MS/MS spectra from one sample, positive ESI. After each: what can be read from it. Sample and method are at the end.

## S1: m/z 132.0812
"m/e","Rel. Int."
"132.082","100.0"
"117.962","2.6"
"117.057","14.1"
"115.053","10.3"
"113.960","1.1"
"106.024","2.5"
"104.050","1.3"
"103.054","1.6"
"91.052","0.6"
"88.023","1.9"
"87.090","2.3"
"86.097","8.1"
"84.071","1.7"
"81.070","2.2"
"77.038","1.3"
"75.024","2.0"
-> Tentative composition C9H10N+. Retention time: 121 s.

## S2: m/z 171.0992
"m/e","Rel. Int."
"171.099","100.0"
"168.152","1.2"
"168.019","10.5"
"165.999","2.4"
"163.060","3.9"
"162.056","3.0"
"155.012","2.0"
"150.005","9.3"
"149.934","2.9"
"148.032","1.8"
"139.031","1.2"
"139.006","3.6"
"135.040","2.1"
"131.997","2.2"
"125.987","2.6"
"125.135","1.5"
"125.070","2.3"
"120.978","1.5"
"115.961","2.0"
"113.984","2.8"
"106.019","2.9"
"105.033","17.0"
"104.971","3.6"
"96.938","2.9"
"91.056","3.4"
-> Tentative composition C7H16NaO3+. This ion alone may not settle the call. Retention time: 143 s.

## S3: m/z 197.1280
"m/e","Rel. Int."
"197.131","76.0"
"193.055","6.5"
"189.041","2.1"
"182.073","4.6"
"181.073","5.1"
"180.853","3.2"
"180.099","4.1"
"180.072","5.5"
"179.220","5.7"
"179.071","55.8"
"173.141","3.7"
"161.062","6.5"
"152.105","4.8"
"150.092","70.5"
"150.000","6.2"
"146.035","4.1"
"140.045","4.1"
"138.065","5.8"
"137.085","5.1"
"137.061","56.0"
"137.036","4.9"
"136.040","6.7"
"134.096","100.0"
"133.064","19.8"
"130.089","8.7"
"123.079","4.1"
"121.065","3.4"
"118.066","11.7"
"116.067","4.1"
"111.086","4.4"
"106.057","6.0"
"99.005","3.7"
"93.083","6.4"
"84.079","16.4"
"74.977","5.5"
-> Small ions: 150.092 C9H12NO+, 134.096 C9H12N+. No formula scored well. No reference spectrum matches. Retention time: 117 s.

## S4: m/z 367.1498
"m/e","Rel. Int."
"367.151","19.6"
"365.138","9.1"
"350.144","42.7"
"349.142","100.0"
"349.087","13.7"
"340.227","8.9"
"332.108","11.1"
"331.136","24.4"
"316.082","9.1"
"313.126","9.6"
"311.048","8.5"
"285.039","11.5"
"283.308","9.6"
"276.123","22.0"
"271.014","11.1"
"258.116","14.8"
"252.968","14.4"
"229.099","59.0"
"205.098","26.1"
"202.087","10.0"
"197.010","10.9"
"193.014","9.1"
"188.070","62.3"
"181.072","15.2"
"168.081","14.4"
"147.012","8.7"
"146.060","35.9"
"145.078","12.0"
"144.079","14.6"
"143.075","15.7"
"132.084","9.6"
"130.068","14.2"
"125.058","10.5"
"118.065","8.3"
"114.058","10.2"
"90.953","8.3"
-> The ion is C17H23N2O7+. This scan alone may not settle the call. Retention time: 116 s.

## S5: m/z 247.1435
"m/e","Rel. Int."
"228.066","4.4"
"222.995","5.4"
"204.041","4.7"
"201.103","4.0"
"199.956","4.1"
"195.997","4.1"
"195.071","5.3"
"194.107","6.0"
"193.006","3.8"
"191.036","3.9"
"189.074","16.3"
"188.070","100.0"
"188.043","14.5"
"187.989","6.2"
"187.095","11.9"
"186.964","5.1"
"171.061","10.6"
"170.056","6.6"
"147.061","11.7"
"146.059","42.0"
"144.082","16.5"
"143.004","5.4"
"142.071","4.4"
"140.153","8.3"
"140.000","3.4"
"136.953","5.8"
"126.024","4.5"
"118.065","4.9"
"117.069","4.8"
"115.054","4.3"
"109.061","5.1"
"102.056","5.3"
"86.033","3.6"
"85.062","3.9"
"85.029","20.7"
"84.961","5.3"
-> Tentative composition C14H19N2O2+. Retention time: 127 s.
Peak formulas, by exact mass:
85.029 = C4H5O2+
102.056 = C4H8NO2+
115.054 = C9H7+
117.069 = C9H9+
118.065 = C8H8N+
146.059 = C9H8NO+
188.070 = C11H10NO2+ (loss of C3H9N)

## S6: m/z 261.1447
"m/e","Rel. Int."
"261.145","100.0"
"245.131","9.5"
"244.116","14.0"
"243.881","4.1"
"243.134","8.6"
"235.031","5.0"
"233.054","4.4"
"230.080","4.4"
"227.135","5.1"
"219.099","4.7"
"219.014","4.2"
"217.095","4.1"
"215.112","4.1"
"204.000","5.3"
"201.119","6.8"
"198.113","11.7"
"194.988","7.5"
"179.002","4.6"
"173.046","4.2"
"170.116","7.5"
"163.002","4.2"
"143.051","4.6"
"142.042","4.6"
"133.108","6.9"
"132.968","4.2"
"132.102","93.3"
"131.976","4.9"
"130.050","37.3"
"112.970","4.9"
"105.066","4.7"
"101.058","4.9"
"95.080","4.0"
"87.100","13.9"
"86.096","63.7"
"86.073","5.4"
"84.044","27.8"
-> [M+H]+ of C11H20N2O5; a weak lead is gamma-Glutamylleucine, CC(C)CC(NC(=O)CCC(N)C(=O)O)C(=O)O or something close to it. Class: Carboxylic acids and derivatives. Retention time: 126 s.
Peak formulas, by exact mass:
84.044 = C4H6NO+
86.096 = C5H12N+
105.066 = C3H9N2O2+
130.050 = C5H8NO3+
132.102 = C6H14NO2+
198.113 = C10H16NO3+ (loss of CH5NO2)
243.134 = C11H19N2O4+ (loss of H2O)
261.145 = C11H21N2O5+ (precursor)
Possible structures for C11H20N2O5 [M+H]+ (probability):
gamma-Glutamylleucine, CC(C)CC(NC(=O)CCC(N)C(=O)O)C(=O)O (0.43)
gamma-Glu-Ile, CCC(C)C(NC(=O)CCC(N)C(=O)O)C(=O)O (0.21)
2-[[(4S)-4-amino-4-carboxybutanoyl]amino]hexanoic acid, CCCCC(NC(=O)CCC(N)C(=O)O)C(=O)O (0.05)
none of these (0.31)

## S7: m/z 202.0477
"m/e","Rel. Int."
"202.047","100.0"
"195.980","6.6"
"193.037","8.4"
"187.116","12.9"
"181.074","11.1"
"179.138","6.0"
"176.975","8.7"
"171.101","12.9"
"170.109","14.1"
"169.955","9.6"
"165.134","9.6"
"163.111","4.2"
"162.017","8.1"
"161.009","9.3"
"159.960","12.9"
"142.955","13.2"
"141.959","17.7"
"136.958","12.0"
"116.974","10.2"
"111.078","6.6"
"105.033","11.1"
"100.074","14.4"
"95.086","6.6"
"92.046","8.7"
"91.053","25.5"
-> The ion is C9H9NNaO3+. This ion alone may not settle the call. Retention time: 142 s.

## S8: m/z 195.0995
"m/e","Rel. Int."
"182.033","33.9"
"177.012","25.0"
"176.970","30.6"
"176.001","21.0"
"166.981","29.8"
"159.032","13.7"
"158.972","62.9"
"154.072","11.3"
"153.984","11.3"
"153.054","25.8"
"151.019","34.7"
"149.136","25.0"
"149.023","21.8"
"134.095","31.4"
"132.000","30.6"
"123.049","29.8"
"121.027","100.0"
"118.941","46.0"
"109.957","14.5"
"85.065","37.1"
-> Small ions: 153.054 C8H9O3+, 85.065 C5H9O+. No formula scored well. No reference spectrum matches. Retention time: 133 s.

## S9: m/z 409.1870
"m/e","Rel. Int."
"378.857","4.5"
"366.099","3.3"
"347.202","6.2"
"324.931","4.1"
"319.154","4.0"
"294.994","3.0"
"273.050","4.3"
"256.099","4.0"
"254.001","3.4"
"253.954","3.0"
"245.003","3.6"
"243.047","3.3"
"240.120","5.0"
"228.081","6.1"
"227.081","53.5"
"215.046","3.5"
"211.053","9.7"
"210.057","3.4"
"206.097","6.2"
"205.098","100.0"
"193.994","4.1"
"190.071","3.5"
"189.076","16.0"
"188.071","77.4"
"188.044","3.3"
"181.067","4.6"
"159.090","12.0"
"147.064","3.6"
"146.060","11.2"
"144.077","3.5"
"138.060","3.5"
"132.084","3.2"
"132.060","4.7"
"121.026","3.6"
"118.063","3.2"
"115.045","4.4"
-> The ion is C22H25N4O4+. This scan alone may not settle the call. Retention time: 116 s.
Peak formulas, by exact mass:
146.060 = C9H8NO+
188.071 = C11H10NO2+
205.098 = C11H13N2O2+
206.097 = C15H12N+
227.081 = C13H11N2O2+
228.081 = C17H10N+
319.154 = C19H19N4O+ (loss of C3H6O3)

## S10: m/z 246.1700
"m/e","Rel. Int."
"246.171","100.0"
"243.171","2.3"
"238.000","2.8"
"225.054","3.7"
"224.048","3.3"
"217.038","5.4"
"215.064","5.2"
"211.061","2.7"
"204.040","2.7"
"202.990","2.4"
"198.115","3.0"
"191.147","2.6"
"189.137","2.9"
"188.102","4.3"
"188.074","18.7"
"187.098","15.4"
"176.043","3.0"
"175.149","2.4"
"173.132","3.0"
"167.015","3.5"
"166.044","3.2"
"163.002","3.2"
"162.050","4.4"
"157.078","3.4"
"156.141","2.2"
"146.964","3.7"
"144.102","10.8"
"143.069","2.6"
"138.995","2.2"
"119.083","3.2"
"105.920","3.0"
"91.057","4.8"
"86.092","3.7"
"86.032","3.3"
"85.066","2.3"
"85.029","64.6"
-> Small ions: 85.029 C4H5O2+. No formula scored well. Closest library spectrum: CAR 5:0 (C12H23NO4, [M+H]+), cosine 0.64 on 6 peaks; too weak to name it. Retention time: 145 s.

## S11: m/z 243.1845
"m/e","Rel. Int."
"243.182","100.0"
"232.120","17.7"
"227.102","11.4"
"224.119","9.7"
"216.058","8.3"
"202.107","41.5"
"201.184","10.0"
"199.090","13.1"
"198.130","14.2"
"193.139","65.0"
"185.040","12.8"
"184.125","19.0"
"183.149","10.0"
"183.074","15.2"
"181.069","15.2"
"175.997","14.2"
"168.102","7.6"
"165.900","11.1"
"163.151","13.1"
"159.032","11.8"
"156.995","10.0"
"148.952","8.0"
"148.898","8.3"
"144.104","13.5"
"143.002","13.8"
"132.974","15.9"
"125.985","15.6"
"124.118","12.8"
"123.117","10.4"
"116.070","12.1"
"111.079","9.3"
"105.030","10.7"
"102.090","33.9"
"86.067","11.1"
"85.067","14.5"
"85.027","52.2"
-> Small ions: 123.117 C9H15+. No formula scored well. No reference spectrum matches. Retention time: 135 s.

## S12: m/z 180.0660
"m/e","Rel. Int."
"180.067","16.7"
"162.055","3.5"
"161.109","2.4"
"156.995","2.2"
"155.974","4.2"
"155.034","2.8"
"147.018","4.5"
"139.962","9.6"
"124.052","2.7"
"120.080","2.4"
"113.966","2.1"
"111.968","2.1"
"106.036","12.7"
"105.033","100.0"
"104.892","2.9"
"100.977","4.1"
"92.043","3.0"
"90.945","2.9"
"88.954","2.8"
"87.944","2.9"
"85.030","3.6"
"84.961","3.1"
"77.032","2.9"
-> The ion is C9H10NO3+. This scan alone may not settle the call. Retention time: 136 s.
Peak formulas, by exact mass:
105.033 = C7H5O+ (loss of C2H5NO2)
180.067 = C9H10NO3+ (precursor)

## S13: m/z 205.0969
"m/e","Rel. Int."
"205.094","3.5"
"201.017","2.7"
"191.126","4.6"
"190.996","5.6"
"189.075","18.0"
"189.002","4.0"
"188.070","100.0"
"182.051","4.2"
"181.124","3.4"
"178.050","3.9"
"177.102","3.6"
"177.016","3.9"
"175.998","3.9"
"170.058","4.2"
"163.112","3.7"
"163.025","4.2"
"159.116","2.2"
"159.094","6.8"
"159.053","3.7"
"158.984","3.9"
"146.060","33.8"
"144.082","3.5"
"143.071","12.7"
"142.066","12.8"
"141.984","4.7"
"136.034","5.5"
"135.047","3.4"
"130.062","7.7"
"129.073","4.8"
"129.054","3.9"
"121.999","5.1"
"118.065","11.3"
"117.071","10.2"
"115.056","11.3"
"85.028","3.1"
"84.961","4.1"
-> Ion C11H13N2O2+, likely [M+H]+ of C11H12N2O2; structure open. Retention time: 130 s.
Peak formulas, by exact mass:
118.065 = C8H8N+ (loss of C3H5NO2)
146.060 = C9H8NO+ (loss of C2H5NO)
188.070 = C11H10NO2+ (loss of NH3)
Possible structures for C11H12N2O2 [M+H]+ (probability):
Tryptophan, NC(Cc1c[nH]c2ccccc12)C(=O)O (0.26)
none of these (0.74)

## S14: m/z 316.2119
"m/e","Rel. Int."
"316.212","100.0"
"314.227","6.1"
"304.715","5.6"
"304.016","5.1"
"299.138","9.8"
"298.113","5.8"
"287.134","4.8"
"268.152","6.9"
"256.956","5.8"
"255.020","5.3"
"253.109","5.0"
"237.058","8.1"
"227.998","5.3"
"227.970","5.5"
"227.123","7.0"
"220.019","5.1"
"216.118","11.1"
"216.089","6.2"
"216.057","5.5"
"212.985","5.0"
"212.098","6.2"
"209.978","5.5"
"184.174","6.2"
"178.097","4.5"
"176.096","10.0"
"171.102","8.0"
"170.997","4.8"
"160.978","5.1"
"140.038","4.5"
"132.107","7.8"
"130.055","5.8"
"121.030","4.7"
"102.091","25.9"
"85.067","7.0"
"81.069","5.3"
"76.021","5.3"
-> Ion C16H30NO5+, likely [M+H]+ of C16H29NO5; structure open. Retention time: 144 s.

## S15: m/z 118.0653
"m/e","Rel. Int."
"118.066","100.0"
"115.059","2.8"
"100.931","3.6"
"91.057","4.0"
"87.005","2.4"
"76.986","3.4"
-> Tentative composition C8H8N+. Retention time: 119 s.

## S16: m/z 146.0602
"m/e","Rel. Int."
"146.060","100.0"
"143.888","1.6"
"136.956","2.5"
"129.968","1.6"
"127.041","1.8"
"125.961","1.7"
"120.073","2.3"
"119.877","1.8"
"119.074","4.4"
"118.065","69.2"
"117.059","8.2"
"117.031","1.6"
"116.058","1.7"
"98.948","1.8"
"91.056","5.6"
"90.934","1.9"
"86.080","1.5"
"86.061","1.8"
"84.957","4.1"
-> The ion is C9H8NO+. This scan alone may not settle the call. Retention time: 120 s.
Peak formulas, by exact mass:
118.065 = C8H8N+ (loss of CO)
146.060 = C9H8NO+ (precursor)

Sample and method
Organism: Homo sapiens
Instrument: maXis 4G
Preparation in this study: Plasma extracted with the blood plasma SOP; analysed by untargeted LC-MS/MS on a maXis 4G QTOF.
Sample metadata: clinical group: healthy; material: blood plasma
Project: Nobel twin study blood plasma
Accession: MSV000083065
